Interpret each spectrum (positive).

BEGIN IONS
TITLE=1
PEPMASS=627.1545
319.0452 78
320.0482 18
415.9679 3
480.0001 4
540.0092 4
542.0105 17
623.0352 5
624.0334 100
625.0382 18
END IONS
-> Ion formula C27H31O17+; adduct and structure open. Much of the strong signal is not assigned to this ion. Elutes at 214 s.

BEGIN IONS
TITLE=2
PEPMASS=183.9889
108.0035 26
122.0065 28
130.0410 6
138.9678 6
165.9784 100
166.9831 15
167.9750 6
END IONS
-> Tentatively 2-hydroxysulfanyl-1,3-benzothiazole, OSc1nc2ccccc2s1 (C7H5NOS2, [M+H]+). Elutes at 264 s.
Peak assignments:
- 108.0035 = C6H4S+•
- 122.0065 = C6H4NS+ (CH2OS lost)
- 165.9784 = C7H4NS2+ (H2O lost)
Ranked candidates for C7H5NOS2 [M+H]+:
- 2-hydroxysulfanyl-1,3-benzothiazole, OSc1nc2ccccc2s1: 0.60
- none of these: 0.40

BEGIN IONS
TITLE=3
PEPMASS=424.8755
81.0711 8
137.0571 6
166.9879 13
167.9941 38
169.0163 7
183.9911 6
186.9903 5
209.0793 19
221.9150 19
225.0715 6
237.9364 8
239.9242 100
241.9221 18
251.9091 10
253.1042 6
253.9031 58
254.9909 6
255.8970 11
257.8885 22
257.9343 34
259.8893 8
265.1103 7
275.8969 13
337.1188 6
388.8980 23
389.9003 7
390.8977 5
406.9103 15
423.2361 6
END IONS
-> Likely inorganic or metal-containing ion. Elutes at 267 s.

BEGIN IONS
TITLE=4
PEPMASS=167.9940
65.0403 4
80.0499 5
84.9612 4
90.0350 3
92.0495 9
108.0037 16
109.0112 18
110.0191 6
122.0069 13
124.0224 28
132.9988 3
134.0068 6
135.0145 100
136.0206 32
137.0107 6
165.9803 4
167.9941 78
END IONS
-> Likely 2-Mercaptobenzothiazole, Sc1nc2ccccc2s1 (C7H5NS2, [M+H]+). Elutes at 272 s.
Peak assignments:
- 92.0495 = C6H6N+ (CS2 lost)
- 108.0037 = C6H4S+•
- 109.0112 = C6H5S+ (CHNS lost)
- 122.0069 = C6H4NS+ (CH2S lost)
- 124.0224 = C6H6NS+ (CS lost)
- 134.0068 = C7H4NS+ (H2S lost)
- 135.0145 = C7H5NS+•
- 167.9941 = C7H6NS2+ (precursor)
Ranked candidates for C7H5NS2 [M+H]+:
- 2-Mercaptobenzothiazole, Sc1nc2ccccc2s1: 0.75
- none of these: 0.25

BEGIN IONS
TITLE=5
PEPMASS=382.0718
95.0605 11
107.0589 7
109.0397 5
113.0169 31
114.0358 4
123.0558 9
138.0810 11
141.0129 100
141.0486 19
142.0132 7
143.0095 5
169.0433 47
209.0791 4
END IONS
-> Low-mass fragments fit 109.0397 C5H5N2O+, 95.0605 C5H7N2+. Elutes at 303 s.

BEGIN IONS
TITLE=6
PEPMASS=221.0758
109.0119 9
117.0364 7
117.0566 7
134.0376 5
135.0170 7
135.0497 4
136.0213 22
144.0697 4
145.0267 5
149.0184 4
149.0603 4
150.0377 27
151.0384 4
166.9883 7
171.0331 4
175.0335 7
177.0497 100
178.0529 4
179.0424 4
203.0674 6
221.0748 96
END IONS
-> Likely 2-(4-Morpholinyl)benzothiazole, c1ccc2sc(N3CCOCC3)nc2c1 (C11H12N2OS, [M+H]+). A better scan would help confirm this. Elutes at 313 s.
Peak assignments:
- 109.0119 = C6H5S+ (C5H8N2O lost)
- 149.0184 = C7H5N2S+ (C4H8O lost)
- 150.0377 = C8H8NS+ (C3H5NO lost)
- 175.0335 = C9H7N2S+ (C2H6O lost)
- 177.0497 = C9H9N2S+ (C2H4O lost)
- 221.0748 = C11H13N2OS+ (precursor)
Ranked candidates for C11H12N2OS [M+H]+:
- 2-(4-Morpholinyl)benzothiazole, c1ccc2sc(N3CCOCC3)nc2c1: 0.77
- none of these: 0.23

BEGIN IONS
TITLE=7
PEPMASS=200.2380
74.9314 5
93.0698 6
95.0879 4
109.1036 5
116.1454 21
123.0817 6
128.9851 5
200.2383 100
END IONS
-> Ion formula C13H30N+; adduct and structure open. A better scan would help confirm this. Elutes at 314 s.

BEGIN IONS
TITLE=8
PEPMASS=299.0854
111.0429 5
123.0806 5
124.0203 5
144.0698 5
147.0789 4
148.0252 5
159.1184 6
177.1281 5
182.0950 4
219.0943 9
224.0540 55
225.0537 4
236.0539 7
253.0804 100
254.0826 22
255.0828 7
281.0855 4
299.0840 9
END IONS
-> Neutral losses: CH2O2 to 253.0804, C2H5NO2 to 224.0540. Elutes at 316 s.

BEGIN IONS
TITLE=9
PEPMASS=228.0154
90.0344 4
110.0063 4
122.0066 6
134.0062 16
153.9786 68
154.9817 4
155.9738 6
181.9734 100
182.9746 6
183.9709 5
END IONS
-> Tentatively 2-ethylsulfonyl-1,3-benzothiazole, CCS(=O)(=O)c1nc2ccccc2s1 (C9H9NO2S2, [M+H]+). Elutes at 327 s.
Peak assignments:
- 110.0063 = C5H4NS+ (C4H6O2S lost)
- 122.0066 = C6H4NS+ (C3H6O2S lost)
- 134.0062 = C7H4NS+ (C2H6O2S lost)
- 153.9786 = C6H4NS2+ (C3H6O2 lost)
- 181.9734 = C7H4NOS2+ (C2H6O lost)
Ranked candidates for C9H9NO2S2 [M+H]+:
- 2-ethylsulfonyl-1,3-benzothiazole, CCS(=O)(=O)c1nc2ccccc2s1: 0.54
- none of these: 0.46

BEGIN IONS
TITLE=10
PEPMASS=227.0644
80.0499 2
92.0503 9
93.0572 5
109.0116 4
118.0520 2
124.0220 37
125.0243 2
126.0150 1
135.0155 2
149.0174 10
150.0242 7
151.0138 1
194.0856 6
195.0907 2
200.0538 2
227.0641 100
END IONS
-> Tentatively N-phenyl-1,3-benzothiazol-2-amine, c1ccc(Nc2nc3ccccc3s2)cc1 (C13H10N2S, [M+H]+). Elutes at 370 s.
Peak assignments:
- 80.0499 = C5H6N+ (C8H5NS lost)
- 92.0503 = C6H6N+ (C7H5NS lost)
- 93.0572 = C6H7N+•
- 109.0116 = C6H5S+ (C7H6N2 lost)
- 124.0220 = C6H6NS+ (C7H5N lost)
- 149.0174 = C7H5N2S+ (C6H6 lost)
- 194.0856 = C13H10N2+•
- 200.0538 = C12H10NS+ (HCN lost)
- 227.0641 = C13H11N2S+ (precursor)
Ranked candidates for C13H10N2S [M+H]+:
- N-phenyl-1,3-benzothiazol-2-amine, c1ccc(Nc2nc3ccccc3s2)cc1: 0.55
- none of these: 0.45

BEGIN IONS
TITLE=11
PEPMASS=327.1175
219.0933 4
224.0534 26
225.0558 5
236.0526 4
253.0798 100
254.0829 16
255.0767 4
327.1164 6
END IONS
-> Tentatively CCOC(=O)C(Cc1ccccc1)Nc1nc2ccccc2s1 (C18H18N2O2S, [M+H]+). Elutes at 394 s.
Peak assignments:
- 224.0534 = C14H10NS+ (C4H9NO2 lost)
- 253.0798 = C15H13N2S+ (C3H6O2 lost)
- 327.1164 = C18H19N2O2S+ (precursor)
Ranked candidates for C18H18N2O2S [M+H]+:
- CCOC(=O)C(Cc1ccccc1)Nc1nc2ccccc2s1: 0.67
- none of these: 0.33

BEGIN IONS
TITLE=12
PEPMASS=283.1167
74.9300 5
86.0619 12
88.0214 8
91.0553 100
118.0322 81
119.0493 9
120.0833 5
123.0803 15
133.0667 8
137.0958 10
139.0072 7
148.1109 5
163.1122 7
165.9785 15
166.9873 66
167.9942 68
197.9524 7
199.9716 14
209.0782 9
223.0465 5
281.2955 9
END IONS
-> Ion formula probably C14H19O6+. This spectrum alone may not be enough to confirm it. Much of the strong signal is not assigned to this ion. Elutes at 395 s.

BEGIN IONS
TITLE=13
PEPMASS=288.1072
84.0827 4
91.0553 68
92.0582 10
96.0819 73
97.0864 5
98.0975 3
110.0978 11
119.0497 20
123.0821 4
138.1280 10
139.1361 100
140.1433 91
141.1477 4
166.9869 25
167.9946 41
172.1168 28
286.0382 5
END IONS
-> Low-mass fragments fit 110.0978 C7H12N+, 96.0819 C6H10N+, 91.0553 C7H7+. Commonly read as 91.0553 (benzyl or tropylium), though other structures fit. Formula candidates: C12H18NO7+, score 0.25; C16H18NO2S+, score 0.10. Elutes at 403 s.

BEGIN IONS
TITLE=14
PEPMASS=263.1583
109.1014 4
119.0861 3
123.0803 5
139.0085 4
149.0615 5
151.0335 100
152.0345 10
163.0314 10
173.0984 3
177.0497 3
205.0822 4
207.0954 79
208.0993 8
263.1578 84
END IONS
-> Tentatively N,N-dibutyl-1,3-benzothiazol-2-amine, CCCCN(CCCC)c1nc2ccccc2s1 (C15H22N2S, [M+H]+). Elutes at 436 s.
Peak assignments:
- 151.0335 = C7H7N2S+ (C8H16 lost)
- 207.0954 = C11H15N2S+ (C4H8 lost)
- 263.1578 = C15H23N2S+ (precursor)
Ranked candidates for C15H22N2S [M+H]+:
- N,N-dibutyl-1,3-benzothiazol-2-amine, CCCCN(CCCC)c1nc2ccccc2s1: 0.51
- N,N-bis(2-methylpropyl)-1,3-benzothiazol-2-amine, CC(C)CN(CC(C)C)c1nc2ccccc2s1: 0.04
- none of these: 0.45

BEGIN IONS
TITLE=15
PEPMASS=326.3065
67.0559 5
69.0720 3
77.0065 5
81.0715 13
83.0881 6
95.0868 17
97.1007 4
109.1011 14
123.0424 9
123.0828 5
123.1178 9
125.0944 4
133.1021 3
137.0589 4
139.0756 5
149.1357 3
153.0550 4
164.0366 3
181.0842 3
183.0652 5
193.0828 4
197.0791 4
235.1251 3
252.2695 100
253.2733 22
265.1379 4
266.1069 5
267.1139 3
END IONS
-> Formula candidates: C20H40NO2+, score 0.66. Top candidate: [M+H]+ of C20H39NO2. If C20H40NO2+: main product ions: 252.2695 C17H34N+, 139.0756 C8H11O2+, 123.1178 C9H15+, 109.1011 C8H13+, 95.0868 C7H11+, 81.0715 C6H9+. Elutes at 447 s.

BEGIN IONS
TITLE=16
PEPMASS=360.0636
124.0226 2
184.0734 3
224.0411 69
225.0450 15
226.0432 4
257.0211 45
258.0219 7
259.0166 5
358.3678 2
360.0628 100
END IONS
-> Ion formula probably C20H14N3S2+. Elutes at 477 s.
Peak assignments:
- 224.0411 = C13H8N2S+•
- 257.0211 = C13H9N2S2+ (C7H5N lost)
- 360.0628 = C20H14N3S2+ (precursor)

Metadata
Source given for the study: food metagenome
Instrument: maXis
Preparation in this study: Ethanol extraction; C18 reversed-phase UHPLC; Bruker maXis Impact QTOF, positive polarity, LC-MS and LC-MS/MS.
Material: food
Extract: ethanol
Setting: Amazon food
Method: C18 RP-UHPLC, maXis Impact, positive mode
Food: Green fried plaintain
Data set: UrbanizationGradient Foods
